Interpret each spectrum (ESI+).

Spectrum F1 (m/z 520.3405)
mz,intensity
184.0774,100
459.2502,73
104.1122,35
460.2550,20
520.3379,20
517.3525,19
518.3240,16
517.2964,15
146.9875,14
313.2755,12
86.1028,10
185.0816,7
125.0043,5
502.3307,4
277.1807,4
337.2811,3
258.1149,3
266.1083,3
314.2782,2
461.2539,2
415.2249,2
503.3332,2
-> Tentatively the lipid LPC 18:2 (C26H50NO7P, [M+H]+). Elutes at 6.7 min.

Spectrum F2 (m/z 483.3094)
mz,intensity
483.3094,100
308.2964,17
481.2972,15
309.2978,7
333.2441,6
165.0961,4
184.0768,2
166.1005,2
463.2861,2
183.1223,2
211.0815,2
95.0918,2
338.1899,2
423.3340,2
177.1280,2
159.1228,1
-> The ion is C28H44NaO5+. This ion alone may not settle the call. Elutes at 6.7 min.

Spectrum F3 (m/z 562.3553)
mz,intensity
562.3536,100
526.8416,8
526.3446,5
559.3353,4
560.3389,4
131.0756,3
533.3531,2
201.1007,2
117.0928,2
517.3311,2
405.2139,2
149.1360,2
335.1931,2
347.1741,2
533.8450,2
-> Losses from the precursor: CH3NO to 517.3311. Low-mass fragments fit 117.0928 C6H13O2+. Elutes at 7.1 min.

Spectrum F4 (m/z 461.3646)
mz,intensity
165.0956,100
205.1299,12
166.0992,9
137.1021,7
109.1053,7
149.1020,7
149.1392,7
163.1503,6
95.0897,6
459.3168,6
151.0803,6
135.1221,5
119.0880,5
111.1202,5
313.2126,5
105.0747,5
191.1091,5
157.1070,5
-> Ion formula probably C29H49O4+. This scan alone may not settle the call. Some main peaks are unassigned, so the spectrum may be mixed. Elutes at 7.5 min.

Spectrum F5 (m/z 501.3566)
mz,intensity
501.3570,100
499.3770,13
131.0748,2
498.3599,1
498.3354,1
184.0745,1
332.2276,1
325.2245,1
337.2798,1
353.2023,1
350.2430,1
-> Ion formula probably C29H50NaO5+. This ion alone may not settle the call. Elutes at 6.8 min.

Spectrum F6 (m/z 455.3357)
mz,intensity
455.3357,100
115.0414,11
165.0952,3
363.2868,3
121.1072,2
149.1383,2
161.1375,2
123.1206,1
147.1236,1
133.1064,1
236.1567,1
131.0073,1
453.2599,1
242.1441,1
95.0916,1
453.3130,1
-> Ion formula probably C24H48NaO6+. Elutes at 7.3 min.

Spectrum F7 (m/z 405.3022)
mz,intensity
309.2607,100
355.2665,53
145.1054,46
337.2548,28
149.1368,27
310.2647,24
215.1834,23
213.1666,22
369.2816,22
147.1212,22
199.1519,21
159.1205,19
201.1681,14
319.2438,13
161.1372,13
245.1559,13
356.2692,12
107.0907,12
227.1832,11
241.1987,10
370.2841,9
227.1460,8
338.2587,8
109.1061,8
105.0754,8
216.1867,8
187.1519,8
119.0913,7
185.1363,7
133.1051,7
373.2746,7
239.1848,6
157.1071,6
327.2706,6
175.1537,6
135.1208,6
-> Tentatively methyl (3alpha)-3-hydroxy-12-oxocholan-24-oate, COC(=O)CCC(C)C1CCC2C3CCC4CC(O)CCC4(C)C3CC(=O)C12C (C25H40O4, [M+H]+). This scan alone may not settle the call. Elutes at 6.7 min.
Peak formulas, by exact mass: 373.2746 C24H37O3+ (loss of CH4O); 369.2816 C25H37O2+ (loss of 2 H2O); 355.2665 C24H35O2+ (loss of CH6O2); 337.2548 C24H33O+ (loss of CH8O3); 327.2706 C23H35O+ (loss of C2H6O3); 319.2438 C24H31+ (loss of CH10O4); 309.2607 C23H33+ (loss of C2H8O4); 245.1559 C16H21O2+ (loss of C9H20O2); 241.1987 C18H25+ (loss of C7H16O4); 213.1666 C16H21+ (loss of C9H20O4)
Structure candidates for C25H40O4 [M+H]+, most likely first: methyl (3alpha)-3-hydroxy-12-oxocholan-24-oate, COC(=O)CCC(C)C1CCC2C3CCC4CC(O)CCC4(C)C3CC(=O)C12C, p=0.52; 7b-Hydroxy-3-oxo-5b-cholan-24-oate, COC(=O)CCC(C)C1CCC2C3C(O)CC4CC(=O)CCC4(C)C3CCC12C, p=0.06; COC(=O)CCC(C)C1CCC2C3CCC4CCCCC4(C)C3C(O)C(=O)C12C, p=0.06; COC1CCC2(C)C(CCC3C2CC(=O)C2(C)C(C(C)CCC(=O)O)CCC32)C1, p=0.03; something else, p=0.33

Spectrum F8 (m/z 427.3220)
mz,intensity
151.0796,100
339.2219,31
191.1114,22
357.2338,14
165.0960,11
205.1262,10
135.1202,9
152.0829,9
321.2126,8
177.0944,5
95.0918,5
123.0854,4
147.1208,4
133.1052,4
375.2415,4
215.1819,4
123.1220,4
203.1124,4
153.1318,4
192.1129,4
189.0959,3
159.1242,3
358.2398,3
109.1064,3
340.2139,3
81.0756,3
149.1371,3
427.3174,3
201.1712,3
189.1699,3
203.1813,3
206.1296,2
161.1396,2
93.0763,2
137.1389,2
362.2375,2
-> Ion formula probably C28H43O3+. Some main peaks are unassigned, so the spectrum may be mixed. Elutes at 7.3 min.

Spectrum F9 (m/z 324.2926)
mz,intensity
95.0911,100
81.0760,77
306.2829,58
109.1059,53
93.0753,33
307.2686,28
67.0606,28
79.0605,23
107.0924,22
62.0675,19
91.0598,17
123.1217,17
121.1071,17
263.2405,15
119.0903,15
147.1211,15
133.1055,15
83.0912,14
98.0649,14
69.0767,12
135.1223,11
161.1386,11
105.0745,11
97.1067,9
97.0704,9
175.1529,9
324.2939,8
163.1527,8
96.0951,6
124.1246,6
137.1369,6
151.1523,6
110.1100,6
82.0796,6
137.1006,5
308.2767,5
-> Ion formula probably C20H38NO2+. This scan alone may not settle the call. Some main peaks are unassigned, so the spectrum may be mixed. Elutes at 7.3 min.

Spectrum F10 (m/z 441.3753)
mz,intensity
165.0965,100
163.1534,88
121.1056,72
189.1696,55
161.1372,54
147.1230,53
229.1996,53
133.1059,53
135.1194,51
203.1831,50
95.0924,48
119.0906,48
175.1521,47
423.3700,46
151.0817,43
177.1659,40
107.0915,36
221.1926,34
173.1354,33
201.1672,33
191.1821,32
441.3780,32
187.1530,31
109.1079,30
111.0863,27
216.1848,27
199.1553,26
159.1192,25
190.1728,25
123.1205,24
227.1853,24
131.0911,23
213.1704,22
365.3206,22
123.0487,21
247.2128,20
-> The ion is C30H49O2+. Some main peaks are unassigned, so the spectrum may be mixed. Elutes at 7.6 min.

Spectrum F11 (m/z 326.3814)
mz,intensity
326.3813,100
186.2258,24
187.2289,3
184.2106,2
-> Ion formula probably C22H48N+. This scan alone may not settle the call. Elutes at 7.4 min.

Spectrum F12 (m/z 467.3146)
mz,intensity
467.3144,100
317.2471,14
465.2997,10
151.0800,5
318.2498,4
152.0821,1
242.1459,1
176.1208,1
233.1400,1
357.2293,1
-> Ion formula probably C28H44NaO4+. This scan alone may not settle the call. Elutes at 7.3 min.

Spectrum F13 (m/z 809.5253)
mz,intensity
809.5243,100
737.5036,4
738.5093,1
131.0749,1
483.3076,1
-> C39H78NaO15+; most likely C39H78O15 as [M+Na]+. No structure assigned. This ion alone may not settle the call. Elutes at 6.6 min.

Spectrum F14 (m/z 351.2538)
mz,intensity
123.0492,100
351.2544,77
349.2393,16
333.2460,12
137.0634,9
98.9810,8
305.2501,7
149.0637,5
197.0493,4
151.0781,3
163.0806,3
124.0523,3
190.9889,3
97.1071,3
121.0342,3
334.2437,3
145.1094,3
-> Ion formula probably C19H36NaO4+. This ion alone may not settle the call. Some main peaks are unassigned, so the spectrum may be mixed. Elutes at 6.6 min.

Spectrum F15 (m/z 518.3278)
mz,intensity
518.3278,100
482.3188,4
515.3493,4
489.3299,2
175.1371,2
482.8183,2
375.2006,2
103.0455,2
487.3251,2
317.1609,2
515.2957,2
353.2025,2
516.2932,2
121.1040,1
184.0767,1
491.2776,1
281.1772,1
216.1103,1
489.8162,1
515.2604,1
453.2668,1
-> Ion formula probably C26H49NO7P+. This scan alone may not settle the call. Elutes at 7.1 min.

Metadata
Sample origin: Mus musculus
Mass spectrometer: impact
Preparation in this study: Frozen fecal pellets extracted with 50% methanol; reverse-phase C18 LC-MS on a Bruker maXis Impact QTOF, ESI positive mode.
Treatment: uninfected control
Method: LC-MS C18 positive ESI, maXis Impact
Time: day 0 post-infection
Infection phase: pre
Latitude and longitude as deposited: 32.84 N, 117.26 W
Material: feces
Health: healthy
Extract: 50% methanol
